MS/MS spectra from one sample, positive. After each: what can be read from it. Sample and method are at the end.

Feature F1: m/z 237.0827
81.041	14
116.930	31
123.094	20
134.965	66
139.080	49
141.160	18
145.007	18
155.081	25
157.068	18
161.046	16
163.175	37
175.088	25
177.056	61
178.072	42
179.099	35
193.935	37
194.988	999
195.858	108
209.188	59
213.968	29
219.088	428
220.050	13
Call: Reads as calcium adduct ion (CaC8H21O3S+). This scan alone may not settle the call. Retention time: 89 s.

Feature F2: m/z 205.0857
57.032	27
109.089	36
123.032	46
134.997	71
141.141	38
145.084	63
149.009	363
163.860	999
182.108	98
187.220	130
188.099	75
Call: Likely inorganic or metal-containing ion. This scan alone may not settle the call. Retention time: 89 s.

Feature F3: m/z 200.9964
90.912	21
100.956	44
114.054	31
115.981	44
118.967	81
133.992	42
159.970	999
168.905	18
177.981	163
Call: Likely inorganic or metal-containing ion. Retention time: 97 s.

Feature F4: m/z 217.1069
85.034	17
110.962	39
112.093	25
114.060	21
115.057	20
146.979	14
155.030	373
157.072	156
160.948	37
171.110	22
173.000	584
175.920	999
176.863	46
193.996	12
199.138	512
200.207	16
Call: Ion formula probably C10H17O5+. This scan alone may not settle the call. Some main peaks are unassigned, so the spectrum may be mixed. Retention time: 98 s.

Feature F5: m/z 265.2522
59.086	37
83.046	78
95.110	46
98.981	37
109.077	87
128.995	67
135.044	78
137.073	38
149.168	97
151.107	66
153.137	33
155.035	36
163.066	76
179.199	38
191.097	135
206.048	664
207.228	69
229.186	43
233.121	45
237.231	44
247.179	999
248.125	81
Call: Ion formula probably C18H33O+. This scan alone may not settle the call. Some main peaks are unassigned, so the spectrum may be mixed. Retention time: 99 s.

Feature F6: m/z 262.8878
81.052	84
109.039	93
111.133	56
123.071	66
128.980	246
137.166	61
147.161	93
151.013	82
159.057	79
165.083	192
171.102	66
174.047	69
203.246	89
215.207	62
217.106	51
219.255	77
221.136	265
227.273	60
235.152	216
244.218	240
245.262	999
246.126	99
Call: Likely inorganic or metal-containing ion. This scan alone may not settle the call. Retention time: 103 s.

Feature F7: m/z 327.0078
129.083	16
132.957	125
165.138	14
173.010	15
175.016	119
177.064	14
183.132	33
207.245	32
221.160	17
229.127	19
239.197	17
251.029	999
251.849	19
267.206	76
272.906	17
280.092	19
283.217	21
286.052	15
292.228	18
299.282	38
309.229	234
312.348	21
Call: Ion formula probably C9H19Cl3O4P+. This scan alone may not settle the call. Retention time: 104 s.
Chance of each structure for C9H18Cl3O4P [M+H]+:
  Tris(1-chloro-2-propyl)phosphate, CC(CCl)OP(=O)(OC(C)CCl)OC(C)CCl: 0.27
  none of these: 0.73

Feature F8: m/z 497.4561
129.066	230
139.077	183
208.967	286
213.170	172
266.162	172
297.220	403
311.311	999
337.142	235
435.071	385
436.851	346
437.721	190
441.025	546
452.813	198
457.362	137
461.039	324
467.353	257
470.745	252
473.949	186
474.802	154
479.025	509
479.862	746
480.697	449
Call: Ion formula probably C31H61O4+. This scan alone may not settle the call. Some main peaks are unassigned, so the spectrum may be mixed. Retention time: 113 s.

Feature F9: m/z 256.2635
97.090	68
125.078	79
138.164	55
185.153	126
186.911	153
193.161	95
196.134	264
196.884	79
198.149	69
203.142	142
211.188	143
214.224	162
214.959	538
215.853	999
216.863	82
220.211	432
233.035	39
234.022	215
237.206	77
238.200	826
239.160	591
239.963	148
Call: Ion formula probably C16H34NO+. This scan alone may not settle the call. Some main peaks are unassigned, so the spectrum may be mixed. Retention time: 128 s.

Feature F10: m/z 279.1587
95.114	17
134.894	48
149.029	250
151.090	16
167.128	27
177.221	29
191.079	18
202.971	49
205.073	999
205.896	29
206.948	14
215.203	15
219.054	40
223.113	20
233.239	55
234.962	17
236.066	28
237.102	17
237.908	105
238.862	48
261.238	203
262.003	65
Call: Ion formula C16H23O4+; adduct and structure open. This scan alone may not settle the call. Some main peaks are unassigned, so the spectrum may be mixed. Retention time: 133 s.

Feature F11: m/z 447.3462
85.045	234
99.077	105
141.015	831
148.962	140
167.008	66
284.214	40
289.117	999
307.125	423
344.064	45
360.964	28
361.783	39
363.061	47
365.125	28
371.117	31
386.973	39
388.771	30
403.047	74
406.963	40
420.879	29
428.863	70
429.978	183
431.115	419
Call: Ion formula probably C28H47O4+. This scan alone may not settle the call. Some main peaks are unassigned, so the spectrum may be mixed. Retention time: 135 s.

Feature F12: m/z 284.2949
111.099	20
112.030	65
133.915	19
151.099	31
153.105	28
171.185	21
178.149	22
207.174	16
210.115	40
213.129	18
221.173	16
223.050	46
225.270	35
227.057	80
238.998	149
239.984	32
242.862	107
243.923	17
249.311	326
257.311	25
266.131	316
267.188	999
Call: Ion formula probably C18H38NO+. This scan alone may not settle the call. Some main peaks are unassigned, so the spectrum may be mixed. Retention time: 136 s.

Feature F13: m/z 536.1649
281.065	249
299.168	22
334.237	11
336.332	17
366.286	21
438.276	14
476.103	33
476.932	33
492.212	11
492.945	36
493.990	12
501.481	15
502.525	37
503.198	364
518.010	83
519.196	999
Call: Likely siloxane background ion. This scan alone may not settle the call. Retention time: 144 s.

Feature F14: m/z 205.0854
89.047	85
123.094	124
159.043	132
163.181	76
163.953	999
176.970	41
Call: Ion formula C12H13O3+; adduct and structure open. This scan alone may not settle the call. Some main peaks are unassigned, so the spectrum may be mixed. Retention time: 151 s.

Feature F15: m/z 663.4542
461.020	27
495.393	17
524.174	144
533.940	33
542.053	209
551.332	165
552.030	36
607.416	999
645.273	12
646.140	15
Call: Ion formula probably C42H64O4P+. This scan alone may not settle the call. Some main peaks are unassigned, so the spectrum may be mixed. Retention time: 152 s.

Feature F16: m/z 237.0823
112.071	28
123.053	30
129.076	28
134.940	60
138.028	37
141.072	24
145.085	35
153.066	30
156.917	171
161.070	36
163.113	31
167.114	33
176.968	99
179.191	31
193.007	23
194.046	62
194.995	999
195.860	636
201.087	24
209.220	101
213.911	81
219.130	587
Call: Reads as calcium adduct ion (CaC8H21O3S+). This scan alone may not settle the call. Retention time: 153 s.

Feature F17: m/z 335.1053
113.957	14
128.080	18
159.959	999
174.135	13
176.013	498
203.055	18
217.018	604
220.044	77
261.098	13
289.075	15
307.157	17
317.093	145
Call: Ion formula probably C16H19N2O4S+. This scan alone may not settle the call. Retention time: 163 s.

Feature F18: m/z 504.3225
319.109	67	C17H20O4P+
375.172	999	C21H28O4P+
431.235	685	C25H36O4P+ (loss of C4H11N)
487.298	194	C29H44O4P+ (loss of NH3)
Call: Ion formula probably C29H47NO4P+. Retention time: 163 s.
Chance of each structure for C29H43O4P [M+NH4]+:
  CC(C)(C)c1cc2c(c(C(C)(C)C)c1)OP(=O)(O)Oc1c(cc(C(C)(C)C)cc1C(C)(C)C)C2: 0.47
  none of these: 0.53

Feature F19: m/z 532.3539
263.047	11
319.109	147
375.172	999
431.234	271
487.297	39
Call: Formula candidates: C31H51NO4P+, score 0.18. Retention time: 165 s.

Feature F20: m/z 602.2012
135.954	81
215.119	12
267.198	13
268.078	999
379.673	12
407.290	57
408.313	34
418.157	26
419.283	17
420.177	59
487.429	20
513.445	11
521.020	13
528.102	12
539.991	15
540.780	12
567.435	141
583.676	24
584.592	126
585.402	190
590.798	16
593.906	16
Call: Formula candidates: C33H32NO10+, score 0.09. Retention time: 171 s.

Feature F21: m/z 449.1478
147.117	17
163.016	10
260.992	127	C5H11O8P2+
337.024	548	C11H15O8P2+
393.086	999	C15H23O8P2+ (loss of C4H8)
449.149	207	precursor
Call: Ion formula probably C19H31O8P2+. This scan alone may not settle the call. Retention time: 172 s.
Chance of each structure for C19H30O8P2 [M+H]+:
  CC(C)(C)c1ccc(OP2(=O)OCC3(COP(=O)(O)OC3)CO2)c(C(C)(C)C)c1: 0.32
  none of these: 0.68

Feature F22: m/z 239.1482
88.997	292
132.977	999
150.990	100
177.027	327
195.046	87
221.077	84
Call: Ion formula C10H23O6+; adduct and structure open. This scan alone may not settle the call. Some main peaks are unassigned, so the spectrum may be mixed. Retention time: 178 s.

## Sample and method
Organism: Homo sapiens
Acquired on: LTQ Orbitrap Velos
Study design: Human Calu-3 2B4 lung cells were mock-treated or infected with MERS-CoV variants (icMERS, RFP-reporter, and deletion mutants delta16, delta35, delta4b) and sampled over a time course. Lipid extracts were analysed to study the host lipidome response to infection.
Run details: time: 3 hours; material: Calu-3 2B4 cells; method: lipidomics, positive mode; treatment: icMERS-CoV infection
Title: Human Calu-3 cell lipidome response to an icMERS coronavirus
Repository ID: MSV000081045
